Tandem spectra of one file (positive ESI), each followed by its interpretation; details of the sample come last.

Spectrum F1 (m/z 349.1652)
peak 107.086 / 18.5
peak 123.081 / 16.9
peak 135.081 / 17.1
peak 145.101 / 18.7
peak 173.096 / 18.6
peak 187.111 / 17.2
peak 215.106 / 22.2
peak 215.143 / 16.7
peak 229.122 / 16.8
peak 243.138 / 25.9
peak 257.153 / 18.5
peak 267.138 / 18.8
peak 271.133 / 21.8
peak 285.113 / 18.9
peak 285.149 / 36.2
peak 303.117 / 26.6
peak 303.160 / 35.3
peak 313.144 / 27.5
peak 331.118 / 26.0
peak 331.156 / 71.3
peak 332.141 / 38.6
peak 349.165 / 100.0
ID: C19H25O6+; most likely C19H24O6 as [M+H]+. No structure assigned. Retention time: 335 s.
Peak formulas, by exact mass: 107.086 C8H11+ | 145.101 C11H13+ | 173.096 C12H13O+ (loss of C7H12O5) | 187.111 C13H15O+ (loss of C6H10O5) | 215.106 C14H15O2+ (loss of C5H10O4) | 215.143 C15H19O+ (loss of C4H6O5) | 229.122 C15H17O2+ (loss of C4H8O4) | 243.138 C16H19O2+ (loss of C3H6O4) | 257.153 C17H21O2+ (loss of C2H4O4) | 267.138 C18H19O2+ (loss of CH6O4) | 271.133 C17H19O3+ (loss of C2H6O3) | 285.149 C18H21O3+ (loss of CH2O2 + H2O) | 303.160 C18H23O4+ (loss of CH2O2) | 313.144 C19H21O4+ (loss of 2 H2O) | 349.165 C19H25O6+ (precursor)

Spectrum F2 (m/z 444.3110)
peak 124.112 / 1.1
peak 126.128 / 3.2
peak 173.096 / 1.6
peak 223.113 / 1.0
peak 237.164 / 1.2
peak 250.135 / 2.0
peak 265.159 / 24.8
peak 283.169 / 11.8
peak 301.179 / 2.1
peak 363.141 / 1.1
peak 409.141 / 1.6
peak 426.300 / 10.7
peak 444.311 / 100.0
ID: C27H42NO4+; most likely C27H41NO4 as [M+H]+. No structure assigned. Likely class: Steroids and steroid derivatives. Retention time: 343 s.
Peak formulas, by exact mass: 124.112 C8H14N+ | 126.128 C8H16N+ | 173.096 C12H13O+ | 223.113 C16H15O+ | 237.164 C18H21+ | 283.169 C19H23O2+ (loss of C8H19NO2) | 301.179 C19H25O3+ (loss of C8H17NO) | 426.300 C27H40NO3+ (loss of H2O) | 444.311 C27H42NO4+ (precursor)

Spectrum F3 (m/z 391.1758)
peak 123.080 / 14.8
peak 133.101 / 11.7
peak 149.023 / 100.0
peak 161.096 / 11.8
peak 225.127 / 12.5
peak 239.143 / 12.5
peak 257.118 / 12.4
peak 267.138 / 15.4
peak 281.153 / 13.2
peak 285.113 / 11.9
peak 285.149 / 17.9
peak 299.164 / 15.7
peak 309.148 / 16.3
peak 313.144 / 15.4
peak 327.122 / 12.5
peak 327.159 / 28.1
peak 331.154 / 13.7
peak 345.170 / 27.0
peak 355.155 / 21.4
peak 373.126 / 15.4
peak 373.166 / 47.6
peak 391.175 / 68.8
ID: C21H27O7+; most likely C21H26O7 as [M+H]+. No structure assigned. Retention time: 358 s.
Candidates for C21H26O7 [M+H]+, with the chance of each: Salvinorin B, COC(=O)C1CC(O)C(=O)C2C1(C)CCC1C(=O)OC(c3ccoc3)CC12C: 12% | C=C1CC23CC1(O)CCC2C12C=COC(O1)C(C)(C(=O)OC)C2C3C(=O)OC: 10% | CCOC(=O)C1CC(O)CC2C1C1CC3(OC(c4ccoc4)CC23C)C(=O)O1: 6% | none of these: 72%
Peak formulas, by exact mass: 149.023 C8H5O3+ | 161.096 C11H13O+ | 225.127 C16H17O+ (loss of C5H10O6) | 239.143 C17H19O+ (loss of C4H8O6) | 257.118 C16H17O3+ (loss of C5H10O4) | 267.138 C18H19O2+ (loss of C3H8O5) | 281.153 C19H21O2+ (loss of C2H6O5) | 285.113 C17H17O4+ (loss of C4H10O3) | 285.149 C18H21O3+ (loss of C3H6O4) | 299.164 C19H23O3+ (loss of C2H4O4) | 309.148 C20H21O3+ (loss of CH6O4) | 313.144 C19H21O4+ (loss of C2H6O3) | 327.122 C19H19O5+ (loss of C2H8O2) | 327.159 C20H23O4+ (loss of CH2O2 + H2O) | 331.154 C19H23O5+ (loss of C2H4O2) | 345.170 C20H25O5+ (loss of CH2O2) | 355.155 C21H23O5+ (loss of 2 H2O) | 391.175 C21H27O7+ (precursor)

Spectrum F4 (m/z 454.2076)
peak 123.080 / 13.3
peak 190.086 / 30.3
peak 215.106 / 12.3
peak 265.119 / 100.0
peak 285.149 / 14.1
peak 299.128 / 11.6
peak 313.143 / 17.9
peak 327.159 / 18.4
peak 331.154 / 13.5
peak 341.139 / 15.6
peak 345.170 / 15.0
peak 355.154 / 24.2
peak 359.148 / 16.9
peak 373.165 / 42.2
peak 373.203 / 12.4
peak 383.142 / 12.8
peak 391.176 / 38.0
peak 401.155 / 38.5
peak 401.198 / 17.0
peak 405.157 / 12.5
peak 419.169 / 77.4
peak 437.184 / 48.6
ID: The ion is C22H32NO9+. A better scan would help confirm this. Retention time: 361 s.
Peak formulas, by exact mass: 190.086 C11H12NO2+ | 215.106 C14H15O2+ | 285.149 C18H21O3+ (loss of C4H11NO6) | 313.143 C19H21O4+ (loss of C3H11NO5) | 327.159 C20H23O4+ (loss of C2H9NO5) | 331.154 C19H23O5+ (loss of C3H9NO4) | 341.139 C20H21O5+ (loss of C2H11NO4) | 345.170 C20H25O5+ (loss of C2H7NO4) | 355.154 C21H23O5+ (loss of CH9NO4) | 359.148 C20H23O6+ (loss of C2H9NO3) | 373.165 C21H25O6+ (loss of CH7NO3) | 391.176 C21H27O7+ (loss of CH5NO2) | 419.169 C22H27O8+ (loss of H2O + NH3)

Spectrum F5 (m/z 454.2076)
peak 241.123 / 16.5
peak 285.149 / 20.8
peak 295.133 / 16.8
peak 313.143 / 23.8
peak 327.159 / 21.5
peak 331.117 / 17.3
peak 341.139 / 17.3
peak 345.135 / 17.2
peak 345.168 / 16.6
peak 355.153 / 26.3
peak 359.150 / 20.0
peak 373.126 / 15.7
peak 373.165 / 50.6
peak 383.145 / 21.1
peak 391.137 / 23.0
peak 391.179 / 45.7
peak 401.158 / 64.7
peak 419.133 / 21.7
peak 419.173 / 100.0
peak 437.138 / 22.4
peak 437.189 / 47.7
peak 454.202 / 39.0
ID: C22H32NO9+; most likely C22H28O9 as [M+NH4]+. No structure assigned. Likely class: Prenol lipids. Retention time: 334 s.
Peak formulas, by exact mass: 241.123 C16H17O2+ | 285.149 C18H21O3+ (loss of C4H11NO6) | 295.133 C19H19O3+ (loss of C3H13NO6) | 313.143 C19H21O4+ (loss of C3H11NO5) | 327.159 C20H23O4+ (loss of C2H9NO5) | 341.139 C20H21O5+ (loss of C2H11NO4) | 355.153 C21H23O5+ (loss of CH9NO4) | 359.150 C20H23O6+ (loss of C2H9NO3) | 373.165 C21H25O6+ (loss of CH7NO3) | 391.137 C20H23O8+ (loss of C2H9NO) | 401.158 C22H25O7+ (loss of 2 H2O + NH3) | 454.202 C22H32NO9+ (precursor)

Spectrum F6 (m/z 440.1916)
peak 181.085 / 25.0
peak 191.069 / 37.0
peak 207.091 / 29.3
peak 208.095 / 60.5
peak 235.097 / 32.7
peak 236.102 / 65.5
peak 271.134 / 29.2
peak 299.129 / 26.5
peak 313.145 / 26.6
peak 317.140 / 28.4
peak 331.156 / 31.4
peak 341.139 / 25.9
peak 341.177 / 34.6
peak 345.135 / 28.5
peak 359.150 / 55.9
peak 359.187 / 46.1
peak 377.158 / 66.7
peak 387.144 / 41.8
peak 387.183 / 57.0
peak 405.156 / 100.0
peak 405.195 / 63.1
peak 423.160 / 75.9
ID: C21H30NO9+; most likely C21H26O9 as [M+NH4]+. No structure assigned. Retention time: 360 s.

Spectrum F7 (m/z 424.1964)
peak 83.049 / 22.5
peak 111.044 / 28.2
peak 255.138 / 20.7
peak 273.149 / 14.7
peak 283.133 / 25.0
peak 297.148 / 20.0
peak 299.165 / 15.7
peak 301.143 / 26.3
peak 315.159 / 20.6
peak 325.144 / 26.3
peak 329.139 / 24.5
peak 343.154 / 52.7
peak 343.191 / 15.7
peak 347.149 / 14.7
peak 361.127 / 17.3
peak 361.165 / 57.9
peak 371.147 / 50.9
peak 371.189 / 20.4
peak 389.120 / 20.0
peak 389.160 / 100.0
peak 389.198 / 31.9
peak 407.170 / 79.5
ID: C21H30NO8+; most likely C21H26O8 as [M+NH4]+. No structure assigned. Retention time: 350 s.
Peak formulas, by exact mass: 83.049 C5H7O+ | 111.044 C6H7O2+ | 255.138 C17H19O2+ (loss of C4H11NO6) | 273.149 C17H21O3+ (loss of C4H9NO5) | 283.133 C18H19O3+ (loss of C3H11NO5) | 297.148 C19H21O3+ (loss of C2H9NO5) | 299.165 C19H23O3+ (loss of C2H7NO5) | 301.143 C18H21O4+ (loss of C3H9NO4) | 315.159 C19H23O4+ (loss of C2H7NO4) | 325.144 C20H21O4+ (loss of CH9NO4) | 329.139 C19H21O5+ (loss of C2H9NO3) | 343.154 C20H23O5+ (loss of CH7NO3) | 347.149 C19H23O6+ (loss of C2H7NO2) | 361.165 C20H25O6+ (loss of CH5NO2) | 389.160 C21H25O7+ (loss of H2O + NH3) | 407.170 C21H27O8+ (loss of NH3)

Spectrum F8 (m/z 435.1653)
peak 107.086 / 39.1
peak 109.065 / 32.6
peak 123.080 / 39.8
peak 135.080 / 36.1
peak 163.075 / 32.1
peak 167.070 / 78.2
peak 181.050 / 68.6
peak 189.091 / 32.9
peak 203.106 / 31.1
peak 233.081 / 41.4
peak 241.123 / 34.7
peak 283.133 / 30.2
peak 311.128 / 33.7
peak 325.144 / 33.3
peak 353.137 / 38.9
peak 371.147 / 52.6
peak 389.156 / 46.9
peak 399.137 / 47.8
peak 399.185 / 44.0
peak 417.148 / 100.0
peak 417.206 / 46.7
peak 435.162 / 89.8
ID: Small ions: 167.070 C9H11O3+, 109.065 C7H9O+, 107.086 C8H11+. Retention time: 338 s.

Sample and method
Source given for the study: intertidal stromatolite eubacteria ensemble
Acquired on: Q Exactive
Site: S4
Setting: stromatolite barrage pool
Material: pool water (dissolved organic matter)
Method: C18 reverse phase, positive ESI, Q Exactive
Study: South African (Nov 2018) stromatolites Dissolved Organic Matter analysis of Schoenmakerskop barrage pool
